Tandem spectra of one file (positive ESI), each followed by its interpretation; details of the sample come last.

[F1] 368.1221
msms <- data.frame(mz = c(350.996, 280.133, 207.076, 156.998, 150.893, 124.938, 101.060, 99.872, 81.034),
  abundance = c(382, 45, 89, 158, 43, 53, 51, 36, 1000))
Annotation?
By mass alone: 101.060 C5H9O2+, 81.034 C5H5O+. Retention 296 s.

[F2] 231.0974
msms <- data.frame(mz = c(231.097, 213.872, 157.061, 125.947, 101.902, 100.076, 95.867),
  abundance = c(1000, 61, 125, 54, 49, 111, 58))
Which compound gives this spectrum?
Tentative composition C9H15N2O5+. Confidence 0.65. Retention 336 s.
Assigned peaks: 100.076 C5H10NO+; 157.061 C6H9N2O3+; 231.097 precursor

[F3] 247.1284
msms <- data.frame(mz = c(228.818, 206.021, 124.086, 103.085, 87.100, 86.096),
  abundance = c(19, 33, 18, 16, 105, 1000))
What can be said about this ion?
Tentative composition C10H19N2O5+. Class: Carboxylic acids and derivatives. Confidence 0.71. Retention 303 s.
Assigned peaks: 86.096 C5H12N+
Structure candidates for C10H18N2O5 [M+H]+, most likely first: Ile-Asp, CCC(C)C(N)C(=O)NC(CC(=O)O)C(=O)O (11%); Leu-Asp, CC(C)CC(N)C(=O)NC(CC(=O)O)C(=O)O (5%); Asp-Ile, CCC(C)C(NC(=O)C(N)CC(=O)O)C(=O)O (4%); aspartylleucine, CC(C)CC(NC(=O)C(N)CC(=O)O)C(=O)O (4%); something else (76%)

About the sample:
Organism or sample type: Homo sapiens
MS platform: Q Exactive
Preparation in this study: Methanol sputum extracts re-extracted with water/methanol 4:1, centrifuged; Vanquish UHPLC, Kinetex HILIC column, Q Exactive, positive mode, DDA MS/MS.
This injection: method: HILIC positive DDA Q Exactive; material: sputum; treatment: tobramycin; extract: methanol, then water/methanol 4:1; clinical group: cystic fibrosis; aspergillus reads: present
Title: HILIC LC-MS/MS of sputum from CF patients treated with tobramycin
Tags: Cystic fibrosis, HILIC, Sputum
Accession: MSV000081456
